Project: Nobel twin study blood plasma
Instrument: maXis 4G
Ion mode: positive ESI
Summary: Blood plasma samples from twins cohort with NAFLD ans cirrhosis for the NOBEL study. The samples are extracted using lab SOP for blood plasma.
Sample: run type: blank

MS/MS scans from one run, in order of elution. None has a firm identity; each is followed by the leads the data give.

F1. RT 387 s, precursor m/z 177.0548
[98.9728 ... 65 / 102.9716 ... 67 / 110.0324 ... 58 / 115.0604 ... 106 / 116.0698 ... 71 / 120.0889 ... 42 / 131.0035 ... 75 / 136.9714 ... 38 / 140.1028 ... 83 / 148.9927 ... 35 / 149.0226 ... 1000 = C8H5O3+ (C2H4 lost) / 150.0265 ... 261 / 152.0331 ... 42 / 171.0256 ... 67 / 177.0552 ... 77 = C10H9O3+ precursor]
-> Ion C10H9O3+, likely [M+H]+ of C10H8O3; structure open. (p = 0.72).
Ranked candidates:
  Monoethyl phthalate, CCOC(=O)c1ccccc1C(=O)O as [M+H-H2O]+ (0.18)
  3,4-dihydro-2-benzoxepine-1,5-dione, O=C1CCOC(=O)c2ccccc21 as [M+H]+ (0.06)
  1a-methyl-7aH-oxireno[2,3-b]chromen-7-one, CC12Oc3ccccc3C(=O)C1O2 as [M+H]+ (0.03)
  other (0.73)

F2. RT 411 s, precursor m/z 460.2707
[107.0825 ... 71 = C3H11N2O2+ / 111.0507 ... 109 / 116.0551 ... 51 / 119.0853 ... 1000 = C9H11+ / 120.0905 ... 81 / 125.0207 ... 54 / 128.0625 ... 77 / 135.0827 ... 107 / 136.0810 ... 60 / 147.0309 ... 82 / 147.9285 ... 39 / 149.0473 ... 71 / 158.9502 ... 39 / 181.1663 ... 56 / 190.9708 ... 64 / 195.9385 ... 58 / 204.8409 ... 41 / 229.9766 ... 81 / 244.0524 ... 107 / 277.1064 ... 54 / 281.1213 ... 69 / 282.1528 ... 51 / 292.0896 ... 86 / 295.1906 ... 62 = C18H23N4+ (C9H11NO2 lost) / 319.1954 ... 47 / 337.1106 ... 47 / 341.2128 ... 69 / 342.9816 ... 51 / 353.0604 ... 96 / 361.9825 ... 58 / 380.2653 ... 97 / 388.0795 ... 60 / 415.2090 ... 534 / 416.9943 ... 54 / 417.2133 ... 58 / 460.2724 ... 60 = C27H34N5O2+ precursor]
-> Tentative composition C27H34N5O2+. (p = 0.58)

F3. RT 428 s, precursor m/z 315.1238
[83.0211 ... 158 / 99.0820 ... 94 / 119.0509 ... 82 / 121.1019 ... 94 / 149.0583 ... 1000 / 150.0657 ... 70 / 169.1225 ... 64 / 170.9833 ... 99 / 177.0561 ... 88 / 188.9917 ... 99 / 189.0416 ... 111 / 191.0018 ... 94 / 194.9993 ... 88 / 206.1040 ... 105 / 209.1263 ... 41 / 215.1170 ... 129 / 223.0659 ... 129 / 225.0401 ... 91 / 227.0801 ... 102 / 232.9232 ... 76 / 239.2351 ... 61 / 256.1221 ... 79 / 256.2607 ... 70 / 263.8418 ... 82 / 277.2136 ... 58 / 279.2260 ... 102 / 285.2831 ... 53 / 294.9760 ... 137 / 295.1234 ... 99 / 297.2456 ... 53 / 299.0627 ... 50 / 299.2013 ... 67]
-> Tentative composition C18H19O5+. A better scan would help confirm this.

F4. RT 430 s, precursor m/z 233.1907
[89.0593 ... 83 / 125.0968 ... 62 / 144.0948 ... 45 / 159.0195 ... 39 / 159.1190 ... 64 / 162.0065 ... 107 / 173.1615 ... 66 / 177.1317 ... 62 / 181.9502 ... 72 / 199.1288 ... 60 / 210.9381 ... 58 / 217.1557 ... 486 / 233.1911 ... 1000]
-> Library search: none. No confident formula. By mass alone: 125.0968 C8H13O+.

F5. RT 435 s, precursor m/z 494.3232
[86.0961 ... 187 = C5H12N+ / 104.1057 ... 130 / 124.1241 ... 59 / 124.9986 ... 79 / 140.0677 ... 115 / 160.9688 ... 70 / 166.0532 ... 51 / 168.8609 ... 57 / 174.8813 ... 59 / 184.0497 ... 84 / 184.0753 ... 1000 = C12H10NO+ / 185.0739 ... 101 / 200.9337 ... 60 / 204.9518 ... 71 / 206.0013 ... 53 / 240.0400 ... 79 / 244.7850 ... 57 / 252.9255 ... 49 / 253.1086 ... 60 / 263.1998 ... 66 = C17H27O2+ / 274.9554 ... 62 / 302.9079 ... 57 / 311.2452 ... 70 / 329.2310 ... 62 / 330.2955 ... 51 / 343.2910 ... 49 / 347.9643 ... 64 / 356.0406 ... 104 / 362.9850 ... 60 / 372.8390 ... 73 / 378.9558 ... 60 / 388.9432 ... 62 / 471.7401 ... 62 / 476.3231 ... 53 / 491.2838 ... 51 / 494.3266 ... 938 = C24H49NO7P+ precursor]
-> A weak lead: LPC 16:1, C24H48NO7P, [M+H]+. (p = 0.65)

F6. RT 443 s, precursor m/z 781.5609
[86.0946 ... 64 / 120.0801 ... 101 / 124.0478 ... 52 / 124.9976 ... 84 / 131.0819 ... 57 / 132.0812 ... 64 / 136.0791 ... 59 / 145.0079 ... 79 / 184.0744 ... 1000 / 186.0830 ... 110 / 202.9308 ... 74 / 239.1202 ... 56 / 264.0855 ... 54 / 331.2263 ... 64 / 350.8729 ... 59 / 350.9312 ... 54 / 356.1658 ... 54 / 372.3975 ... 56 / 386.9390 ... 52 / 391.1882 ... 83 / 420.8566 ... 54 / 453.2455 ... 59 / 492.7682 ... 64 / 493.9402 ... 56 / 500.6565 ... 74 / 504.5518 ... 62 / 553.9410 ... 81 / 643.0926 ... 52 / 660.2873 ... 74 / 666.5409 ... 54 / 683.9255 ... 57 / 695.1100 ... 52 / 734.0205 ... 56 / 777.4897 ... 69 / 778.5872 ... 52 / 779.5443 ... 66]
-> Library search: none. No confident formula. By mass alone: 132.0812 C9H10N+, 120.0801 C8H10N+.

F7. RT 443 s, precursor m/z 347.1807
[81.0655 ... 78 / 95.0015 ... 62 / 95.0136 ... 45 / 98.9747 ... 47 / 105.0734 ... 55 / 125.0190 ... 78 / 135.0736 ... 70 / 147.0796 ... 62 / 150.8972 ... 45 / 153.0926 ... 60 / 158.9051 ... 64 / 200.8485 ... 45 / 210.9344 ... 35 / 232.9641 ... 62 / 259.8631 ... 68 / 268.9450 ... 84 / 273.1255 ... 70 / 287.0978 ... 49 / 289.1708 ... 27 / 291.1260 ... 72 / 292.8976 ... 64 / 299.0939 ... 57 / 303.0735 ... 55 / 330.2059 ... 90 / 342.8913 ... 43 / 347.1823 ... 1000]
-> Tentative composition C18H28NaO5+. Another ion of the same compound would help confirm this.

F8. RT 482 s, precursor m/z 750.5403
[79.0523 ... 56 / 93.0739 ... 62 / 123.0441 ... 62 = C7H7O2+ / 146.9633 ... 66 / 146.9833 ... 86 = C4H4O4P+ / 166.0603 ... 93 / 179.1790 ... 56 = C13H23+ / 184.0743 ... 1000 = C5H15NO4P+ / 284.2977 ... 84 / 301.0930 ... 83 / 316.1067 ... 72 / 317.8801 ... 64 / 321.2103 ... 86 / 329.1988 ... 61 / 329.9609 ... 79 / 359.9555 ... 56 / 360.9579 ... 56 / 361.2725 ... 197 = C23H37O3+ / 363.2519 ... 56 = C22H35O4+ / 385.2284 ... 69 / 386.8668 ... 61 / 387.2884 ... 89 = C25H39O3+ / 405.1998 ... 64 / 437.1902 ... 72 / 459.9045 ... 76 / 468.1474 ... 59 / 481.0353 ... 76 / 532.0893 ... 56 / 540.9174 ... 61 / 543.0945 ... 69 / 568.5204 ... 69 / 569.5136 ... 67 / 609.5231 ... 76 = C41H69O3+ (C2H8NO4P lost) / 634.1822 ... 76 / 646.4670 ... 57 / 658.1318 ... 57]
-> Tentative composition C43H77NO7P+. A better scan would help confirm this. (p = 0.88)

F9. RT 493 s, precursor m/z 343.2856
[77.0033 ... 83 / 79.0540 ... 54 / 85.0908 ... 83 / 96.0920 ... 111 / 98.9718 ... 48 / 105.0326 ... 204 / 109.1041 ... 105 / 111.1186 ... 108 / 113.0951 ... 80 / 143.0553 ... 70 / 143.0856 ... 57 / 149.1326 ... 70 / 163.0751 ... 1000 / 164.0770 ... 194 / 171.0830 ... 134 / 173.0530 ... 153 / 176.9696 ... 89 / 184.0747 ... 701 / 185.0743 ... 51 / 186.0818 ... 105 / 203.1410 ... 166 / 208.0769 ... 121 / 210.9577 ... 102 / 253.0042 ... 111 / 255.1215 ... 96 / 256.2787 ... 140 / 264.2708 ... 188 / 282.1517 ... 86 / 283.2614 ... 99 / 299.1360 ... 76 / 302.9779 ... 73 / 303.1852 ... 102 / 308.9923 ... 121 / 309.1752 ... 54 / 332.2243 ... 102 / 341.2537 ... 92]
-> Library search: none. No confident formula. By mass alone: 143.0856 C11H11+, 79.0540 C6H7+.

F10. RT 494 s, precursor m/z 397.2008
[86.0949 ... 65 / 89.0623 ... 61 / 107.0854 ... 72 = C8H11+ / 115.0547 ... 77 = C9H7+ / 119.0858 ... 1000 = C9H11+ / 120.0869 ... 236 / 124.9996 ... 61 / 129.0523 ... 94 / 140.9138 ... 70 / 155.0954 ... 76 / 159.1182 ... 67 / 162.9445 ... 97 / 166.0591 ... 58 / 171.0451 ... 79 / 173.9150 ... 65 / 184.0703 ... 168 / 199.0701 ... 141 / 214.9720 ... 68 / 222.8800 ... 70 / 248.9618 ... 68 / 263.1474 ... 70 / 265.1385 ... 72 / 299.1579 ... 150 / 311.3013 ... 96 / 315.0522 ... 76 / 319.1954 ... 92 / 337.2032 ... 124 / 345.2067 ... 59 / 357.2289 ... 63 / 363.2580 ... 83 / 370.7545 ... 63 / 371.2577 ... 77 / 378.7642 ... 68 / 386.2488 ... 101 / 388.2519 ... 92 / 389.2510 ... 74]
-> Tentative composition C24H29O5+. (p = 0.85)

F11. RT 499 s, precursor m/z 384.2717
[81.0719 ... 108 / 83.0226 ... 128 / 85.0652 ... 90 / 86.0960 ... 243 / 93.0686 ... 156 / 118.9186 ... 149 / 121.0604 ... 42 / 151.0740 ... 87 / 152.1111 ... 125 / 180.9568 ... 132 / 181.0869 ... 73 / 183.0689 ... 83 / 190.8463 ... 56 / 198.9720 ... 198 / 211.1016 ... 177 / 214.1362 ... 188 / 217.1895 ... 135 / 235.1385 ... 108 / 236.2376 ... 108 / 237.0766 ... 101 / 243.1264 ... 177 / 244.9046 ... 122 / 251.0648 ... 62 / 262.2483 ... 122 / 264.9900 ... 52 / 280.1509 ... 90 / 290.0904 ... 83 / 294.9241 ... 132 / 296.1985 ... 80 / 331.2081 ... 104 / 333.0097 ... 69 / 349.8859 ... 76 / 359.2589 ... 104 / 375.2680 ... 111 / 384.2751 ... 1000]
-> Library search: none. No confident formula. By mass alone: 86.0960 C5H12N+, 85.0652 C5H9O+. Commonly read as 86.0960 (leucine or isoleucine immonium), though other structures fit.

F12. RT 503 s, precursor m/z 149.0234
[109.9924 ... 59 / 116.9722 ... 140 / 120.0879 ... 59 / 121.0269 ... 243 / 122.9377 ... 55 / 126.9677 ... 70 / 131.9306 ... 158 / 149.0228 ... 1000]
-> Tentative composition C8H5O3+.

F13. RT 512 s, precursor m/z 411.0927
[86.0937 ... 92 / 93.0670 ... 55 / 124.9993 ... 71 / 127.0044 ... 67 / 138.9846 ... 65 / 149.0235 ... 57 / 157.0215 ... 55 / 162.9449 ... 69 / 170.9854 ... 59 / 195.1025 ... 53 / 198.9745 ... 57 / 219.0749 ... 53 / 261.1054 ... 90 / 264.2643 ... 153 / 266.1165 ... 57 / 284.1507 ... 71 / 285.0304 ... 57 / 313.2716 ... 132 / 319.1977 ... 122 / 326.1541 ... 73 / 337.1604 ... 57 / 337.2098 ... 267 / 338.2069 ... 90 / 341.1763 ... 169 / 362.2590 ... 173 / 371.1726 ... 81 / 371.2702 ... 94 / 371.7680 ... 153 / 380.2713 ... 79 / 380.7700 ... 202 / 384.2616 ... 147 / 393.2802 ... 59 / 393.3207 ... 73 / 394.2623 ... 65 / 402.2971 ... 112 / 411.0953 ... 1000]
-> Tentative composition C20H15F3N2NaO3+. Another ion of the same compound would help confirm this. Some main peaks are unassigned, so the spectrum may be mixed.

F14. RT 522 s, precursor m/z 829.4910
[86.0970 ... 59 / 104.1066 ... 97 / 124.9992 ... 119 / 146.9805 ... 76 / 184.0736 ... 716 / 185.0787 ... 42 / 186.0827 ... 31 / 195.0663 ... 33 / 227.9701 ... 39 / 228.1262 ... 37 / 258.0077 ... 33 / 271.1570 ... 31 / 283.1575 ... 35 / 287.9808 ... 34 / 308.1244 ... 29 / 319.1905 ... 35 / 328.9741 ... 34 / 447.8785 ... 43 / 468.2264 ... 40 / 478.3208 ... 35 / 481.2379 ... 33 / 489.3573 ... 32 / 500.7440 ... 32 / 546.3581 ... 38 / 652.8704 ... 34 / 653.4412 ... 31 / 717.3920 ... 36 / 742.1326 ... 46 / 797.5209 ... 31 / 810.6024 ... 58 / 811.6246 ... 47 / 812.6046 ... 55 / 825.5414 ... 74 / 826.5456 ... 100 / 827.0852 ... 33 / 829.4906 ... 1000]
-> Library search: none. No confident formula. By mass alone: 104.1066 C5H14NO+, 86.0970 C5H12N+.

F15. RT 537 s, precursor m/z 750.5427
[81.0728 ... 27 / 83.0866 ... 24 / 104.1058 ... 27 / 111.1169 ... 27 / 123.0407 ... 26 / 125.0002 ... 62 = C2H6O4P+ / 135.1220 ... 34 / 146.9815 ... 106 / 147.1156 ... 25 / 184.0732 ... 1000 = C5H15NO4P+ / 189.1629 ... 32 / 233.1991 ... 24 / 269.2248 ... 24 / 292.3022 ... 40 / 308.3031 ... 55 / 356.2920 ... 34 / 361.0536 ... 29 / 361.2724 ... 154 = C23H37O3+ / 362.2776 ... 56 / 383.2246 ... 33 / 388.2935 ... 32 / 390.2686 ... 26 / 391.2740 ... 28 / 468.8315 ... 26 / 475.0977 ... 31 / 489.3908 ... 24 / 566.6684 ... 29 / 568.5117 ... 105 = C38H66NO2+ (C5H11O5P lost) / 569.5097 ... 60 = C42H65+ (CH12NO7P lost) / 609.5233 ... 72 = C41H69O3+ (C2H8NO4P lost) / 610.5319 ... 64 = C37H73NO3P+ (C6H4O4 lost) / 622.4478 ... 27 / 692.4944 ... 68 / 725.5525 ... 36 / 735.5418 ... 27 / 750.5460 ... 62 = C43H77NO7P+ precursor]
-> Tentative composition C43H77NO7P+. (p = 0.83)

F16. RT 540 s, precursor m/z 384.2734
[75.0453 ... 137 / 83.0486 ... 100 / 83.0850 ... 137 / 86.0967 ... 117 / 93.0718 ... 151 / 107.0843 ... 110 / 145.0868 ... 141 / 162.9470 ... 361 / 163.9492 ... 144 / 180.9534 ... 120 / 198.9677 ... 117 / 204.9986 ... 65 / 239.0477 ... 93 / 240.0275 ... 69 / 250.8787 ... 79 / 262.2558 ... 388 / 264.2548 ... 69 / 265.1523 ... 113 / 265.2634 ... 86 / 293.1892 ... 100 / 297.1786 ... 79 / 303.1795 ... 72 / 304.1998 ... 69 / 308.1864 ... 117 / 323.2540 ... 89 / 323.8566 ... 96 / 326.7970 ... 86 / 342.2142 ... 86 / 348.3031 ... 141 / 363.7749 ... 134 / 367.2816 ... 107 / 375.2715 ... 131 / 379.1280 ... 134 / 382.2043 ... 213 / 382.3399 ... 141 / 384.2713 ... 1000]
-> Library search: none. No confident formula. By mass alone: 145.0868 C7H13O3+, 86.0967 C5H12N+, 83.0850 C6H11+. Commonly read as 86.0967 (leucine or isoleucine immonium), though other structures fit.
